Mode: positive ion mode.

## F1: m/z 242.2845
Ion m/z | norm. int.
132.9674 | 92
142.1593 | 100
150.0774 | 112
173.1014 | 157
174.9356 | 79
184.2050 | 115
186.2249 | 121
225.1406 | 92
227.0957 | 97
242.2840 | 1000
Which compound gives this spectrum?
Tentative composition C16H36N+. tR 590 s.

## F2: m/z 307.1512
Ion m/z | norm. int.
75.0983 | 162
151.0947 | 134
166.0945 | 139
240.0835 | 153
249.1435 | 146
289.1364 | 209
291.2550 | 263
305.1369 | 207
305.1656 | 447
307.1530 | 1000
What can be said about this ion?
Tentative composition C15H24NaO5+. A better scan would help confirm this. Much of the strong signal is not assigned to this ion. tR 590 s.

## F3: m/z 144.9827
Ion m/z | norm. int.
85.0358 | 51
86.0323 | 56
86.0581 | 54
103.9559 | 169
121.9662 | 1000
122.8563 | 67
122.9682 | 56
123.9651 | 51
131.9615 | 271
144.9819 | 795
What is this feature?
Likely inorganic or metal-containing ion. tR 591 s.

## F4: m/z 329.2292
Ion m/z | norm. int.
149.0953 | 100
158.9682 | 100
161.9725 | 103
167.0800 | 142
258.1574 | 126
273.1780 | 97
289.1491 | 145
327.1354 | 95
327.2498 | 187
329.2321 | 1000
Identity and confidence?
Formula: undetermined. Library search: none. tR 591 s.

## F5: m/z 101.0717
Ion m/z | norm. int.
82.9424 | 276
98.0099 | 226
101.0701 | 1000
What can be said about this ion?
Tentative composition C4H9N2O+. A better scan would help confirm this. tR 591 s.

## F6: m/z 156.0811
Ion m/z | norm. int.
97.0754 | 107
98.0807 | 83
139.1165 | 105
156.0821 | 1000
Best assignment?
Tentative composition C11H10N+. A better scan would help confirm this. tR 593 s.

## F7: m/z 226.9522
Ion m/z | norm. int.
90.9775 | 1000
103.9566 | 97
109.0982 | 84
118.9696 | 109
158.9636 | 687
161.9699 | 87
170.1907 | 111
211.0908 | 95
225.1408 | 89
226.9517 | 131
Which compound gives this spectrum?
Reads as salt cluster ion (C3HO4F3Na3+). A better scan would help confirm this. tR 595 s.

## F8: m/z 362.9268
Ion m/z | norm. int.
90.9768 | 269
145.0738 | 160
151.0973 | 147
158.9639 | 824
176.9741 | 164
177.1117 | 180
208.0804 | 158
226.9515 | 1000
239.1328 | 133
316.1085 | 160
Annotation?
Likely inorganic or metal-containing ion. A better scan would help confirm this. tR 595 s.

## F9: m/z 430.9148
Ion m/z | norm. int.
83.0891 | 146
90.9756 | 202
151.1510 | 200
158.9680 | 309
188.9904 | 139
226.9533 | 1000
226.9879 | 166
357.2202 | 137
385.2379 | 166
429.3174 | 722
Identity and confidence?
Likely inorganic or metal-containing ion. A better scan would help confirm this. tR 596 s.

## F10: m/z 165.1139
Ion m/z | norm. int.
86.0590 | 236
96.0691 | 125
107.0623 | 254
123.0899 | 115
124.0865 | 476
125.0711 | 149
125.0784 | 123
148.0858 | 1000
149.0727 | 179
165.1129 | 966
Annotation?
Ion formula C8H13N4+; adduct and structure open. A better scan would help confirm this. tR 597 s.

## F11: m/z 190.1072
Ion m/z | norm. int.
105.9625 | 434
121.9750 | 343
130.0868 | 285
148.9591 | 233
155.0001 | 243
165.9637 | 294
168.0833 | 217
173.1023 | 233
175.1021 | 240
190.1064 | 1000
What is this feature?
Tentative composition C8H16NO4+. Much of the strong signal is not assigned to this ion. tR 598 s.

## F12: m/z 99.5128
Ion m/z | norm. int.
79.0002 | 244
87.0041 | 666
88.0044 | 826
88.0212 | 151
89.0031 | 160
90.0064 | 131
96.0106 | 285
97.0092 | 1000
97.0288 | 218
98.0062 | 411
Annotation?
Formula: undetermined. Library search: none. tR 599 s.

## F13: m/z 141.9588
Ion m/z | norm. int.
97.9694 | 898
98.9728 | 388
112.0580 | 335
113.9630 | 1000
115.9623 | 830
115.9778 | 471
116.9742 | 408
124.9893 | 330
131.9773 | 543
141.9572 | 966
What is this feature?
Losses from the precursor: CO to 113.9630, CO2 to 97.9694. Formula: undetermined. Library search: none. tR 600 s.

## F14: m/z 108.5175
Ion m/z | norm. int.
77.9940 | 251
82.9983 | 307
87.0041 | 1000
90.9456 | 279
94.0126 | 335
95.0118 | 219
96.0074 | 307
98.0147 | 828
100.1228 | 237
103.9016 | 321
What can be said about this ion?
Formula: undetermined. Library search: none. tR 601 s.

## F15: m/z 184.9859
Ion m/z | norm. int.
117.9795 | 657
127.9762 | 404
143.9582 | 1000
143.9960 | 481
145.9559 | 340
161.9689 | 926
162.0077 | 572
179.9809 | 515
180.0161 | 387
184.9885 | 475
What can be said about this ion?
Likely inorganic or metal-containing ion. A better scan would help confirm this. tR 601 s.

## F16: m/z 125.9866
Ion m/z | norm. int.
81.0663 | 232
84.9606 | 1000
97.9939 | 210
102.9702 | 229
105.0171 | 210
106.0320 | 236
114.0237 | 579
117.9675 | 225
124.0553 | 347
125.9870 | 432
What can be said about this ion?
Likely inorganic or metal-containing ion. A better scan would help confirm this. tR 601 s.

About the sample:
Listed for the study as a whole: Homo sapiens, environmental samples
Instrument: maXis
Preparation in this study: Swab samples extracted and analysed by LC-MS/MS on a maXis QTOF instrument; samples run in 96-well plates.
Sample: material: house floor surface
Study: Amazon skin and environmental samples
Tags: Amazon, skin, environment
Accession: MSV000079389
